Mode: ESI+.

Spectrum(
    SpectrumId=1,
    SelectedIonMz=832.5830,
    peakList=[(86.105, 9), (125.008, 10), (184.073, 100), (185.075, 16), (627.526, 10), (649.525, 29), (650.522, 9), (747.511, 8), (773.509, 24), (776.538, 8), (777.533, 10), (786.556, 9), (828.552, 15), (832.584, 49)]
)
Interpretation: Likely the lipid PC 40:7 (C48H82NO8P, [M+H]+). (p = 0.75). Observed at 770 s.
Fragment ions: 747.511: C47H72O5P+; 773.509: C45H74O8P+; 832.584: C48H83NO8P+ (precursor)

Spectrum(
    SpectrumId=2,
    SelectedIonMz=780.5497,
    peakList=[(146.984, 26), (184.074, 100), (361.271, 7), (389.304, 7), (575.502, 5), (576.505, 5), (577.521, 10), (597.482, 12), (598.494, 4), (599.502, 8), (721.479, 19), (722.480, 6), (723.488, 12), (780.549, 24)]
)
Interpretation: Tentative composition C42H80NNaO8P+. Likely class: Glycerophospholipids. (p = 0.62). Observed at 774 s.
Fragment ions: 146.984: C4H4O4P+; 361.271: C21H38NaO3+; 721.479: C39H71NaO8P+; 780.549: C42H80NNaO8P+ (precursor)

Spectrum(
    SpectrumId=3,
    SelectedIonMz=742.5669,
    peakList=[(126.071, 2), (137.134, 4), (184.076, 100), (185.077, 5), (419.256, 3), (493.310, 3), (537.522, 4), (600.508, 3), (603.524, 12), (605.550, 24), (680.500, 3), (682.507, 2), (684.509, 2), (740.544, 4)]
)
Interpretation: Likely the lipid PC O-34:3 (C42H80NO7P, [M+H]+). (p = 0.72). Observed at 781 s.
Fragment ions: 605.550: C39H73O4+

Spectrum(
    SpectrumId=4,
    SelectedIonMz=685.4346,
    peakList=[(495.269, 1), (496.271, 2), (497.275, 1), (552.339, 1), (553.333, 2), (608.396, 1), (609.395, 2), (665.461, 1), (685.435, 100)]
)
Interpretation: Composition C42H63NaO4P+; not identified further. This ion alone may not settle the call. Observed at 781 s.

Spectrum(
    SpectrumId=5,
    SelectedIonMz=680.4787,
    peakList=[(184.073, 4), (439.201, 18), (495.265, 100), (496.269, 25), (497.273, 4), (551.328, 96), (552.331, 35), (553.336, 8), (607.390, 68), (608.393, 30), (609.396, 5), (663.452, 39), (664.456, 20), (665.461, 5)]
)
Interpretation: Tentatively Tris(2,4-di-tert-butylphenyl)phosphate, CC(C)(C)c1ccc(OP(=O)(Oc2ccc(C(C)(C)C)cc2C(C)(C)C)Oc2ccc(C(C)(C)C)cc2C(C)(C)C)c(C(C)(C)C)c1 (C42H63O4P, [M+NH4]+). Likely class: Organic phosphoric acids and derivatives. (p = 0.63). Observed at 784 s.
Fragment ions: 439.201: C26H32O4P+; 495.265: C30H40O4P+; 551.328: C34H48O4P+; 607.390: C38H56O4P+; 663.452: C42H64O4P+
Possible structures for C42H63O4P [M+NH4]+ (probability): Tris(2,4-di-tert-butylphenyl)phosphate, CC(C)(C)c1ccc(OP(=O)(Oc2ccc(C(C)(C)C)cc2C(C)(C)C)Oc2ccc(C(C)(C)C)cc2C(C)(C)C)c(C(C)(C)C)c1 (0.63); not listed (0.37)

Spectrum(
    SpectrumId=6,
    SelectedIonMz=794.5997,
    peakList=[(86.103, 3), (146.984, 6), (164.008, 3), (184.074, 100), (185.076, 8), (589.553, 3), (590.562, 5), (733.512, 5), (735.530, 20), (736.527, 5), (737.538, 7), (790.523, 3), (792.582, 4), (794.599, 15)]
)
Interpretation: Ion C46H85NO7P+, likely [M+H]+ of C46H84NO7P; structure open. This scan alone may not settle the call. (p = 0.76). Observed at 785 s.
Fragment ions: 146.984: C4H4O4P+; 735.530: C43H76O7P+; 736.527: C42H75NO7P+; 794.599: C46H85NO7P+ (precursor)

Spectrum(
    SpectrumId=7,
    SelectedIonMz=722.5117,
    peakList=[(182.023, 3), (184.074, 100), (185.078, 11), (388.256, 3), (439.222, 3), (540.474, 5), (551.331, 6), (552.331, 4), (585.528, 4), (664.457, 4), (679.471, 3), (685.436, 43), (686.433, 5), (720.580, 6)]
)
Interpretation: Tentative composition C41H73NO7P+. This scan alone may not settle the call. (p = 0.81). Observed at 785 s.
Fragment ions: 585.528: C39H69O3+

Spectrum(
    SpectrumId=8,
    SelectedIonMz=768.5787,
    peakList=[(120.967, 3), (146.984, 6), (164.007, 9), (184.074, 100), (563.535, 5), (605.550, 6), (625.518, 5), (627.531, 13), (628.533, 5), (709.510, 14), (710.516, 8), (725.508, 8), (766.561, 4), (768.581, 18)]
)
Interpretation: Tentative composition C44H81NO7P+. What was isolated is the M+2 isotope of that ion. (p = 0.64). Observed at 787 s.

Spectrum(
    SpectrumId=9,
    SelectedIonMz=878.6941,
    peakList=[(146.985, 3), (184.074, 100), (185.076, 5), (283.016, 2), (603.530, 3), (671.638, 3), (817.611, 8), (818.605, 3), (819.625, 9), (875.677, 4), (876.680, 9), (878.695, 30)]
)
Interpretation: Ion C52H97NO7P+, likely [M+H]+ of C52H96NO7P; structure open. (p = 0.83). Observed at 793 s.
Fragment ions: 819.625: C49H88O7P+; 878.695: C52H97NO7P+ (precursor)

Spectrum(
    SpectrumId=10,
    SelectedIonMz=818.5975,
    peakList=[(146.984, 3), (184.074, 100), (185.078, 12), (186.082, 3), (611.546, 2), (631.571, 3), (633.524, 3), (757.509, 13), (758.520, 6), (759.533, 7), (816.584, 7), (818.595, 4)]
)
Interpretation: Ion C48H85NO7P+, likely [M+H]+ of C48H84NO7P; structure open. Likely class: Glycerophospholipids. (p = 0.82). Observed at 793 s.
Fragment ions: 759.533: C45H76O7P+

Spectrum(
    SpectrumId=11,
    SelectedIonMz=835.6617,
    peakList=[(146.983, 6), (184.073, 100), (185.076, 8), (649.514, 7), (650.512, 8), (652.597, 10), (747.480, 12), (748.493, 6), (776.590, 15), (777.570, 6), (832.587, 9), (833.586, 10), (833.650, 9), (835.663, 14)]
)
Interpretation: A weak lead: SM 44:5;O2, C49H91N2O6P, [M+H]+. (p = 0.58). Observed at 796 s.
Fragment ions: 146.983: C4H4O4P+; 835.663: C49H92N2O6P+ (precursor)

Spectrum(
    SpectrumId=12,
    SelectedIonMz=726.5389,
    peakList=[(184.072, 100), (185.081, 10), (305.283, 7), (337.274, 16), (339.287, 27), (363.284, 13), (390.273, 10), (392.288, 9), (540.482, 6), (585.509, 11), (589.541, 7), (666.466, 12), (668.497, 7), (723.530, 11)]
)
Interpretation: Tentative composition C41H77NO7P+. Observed at 796 s.

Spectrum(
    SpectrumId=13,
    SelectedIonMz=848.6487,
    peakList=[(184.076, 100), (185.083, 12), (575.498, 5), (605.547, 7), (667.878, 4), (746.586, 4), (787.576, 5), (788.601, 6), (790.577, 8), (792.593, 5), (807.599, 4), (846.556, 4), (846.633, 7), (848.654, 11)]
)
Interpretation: A weak lead: PC O-42:6, C50H90NO7P, [M+H]+. (p = 0.58). Observed at 798 s.
Fragment ions: 788.601: C47H83NO6P+; 790.577: C46H81NO7P+; 792.593: C46H83NO7P+; 848.654: C50H91NO7P+ (precursor)

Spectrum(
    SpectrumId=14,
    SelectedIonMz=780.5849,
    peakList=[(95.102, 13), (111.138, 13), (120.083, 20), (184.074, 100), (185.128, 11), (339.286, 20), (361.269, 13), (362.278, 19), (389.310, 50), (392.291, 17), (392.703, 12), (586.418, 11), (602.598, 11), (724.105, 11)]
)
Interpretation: Tentative composition C45H83NO7P+. This scan alone may not settle the call. Observed at 806 s.

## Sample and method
Organism: Homo sapiens
Acquired on: maXis
This injection: extract: ethyl acetate and methanol; clinical group: cystic fibrosis; material: sputum; method: Bruker maXis Impact II, C18 reversed-phase LC-MS/MS
Data set: Longitudinal CF Sputum Samples
Repository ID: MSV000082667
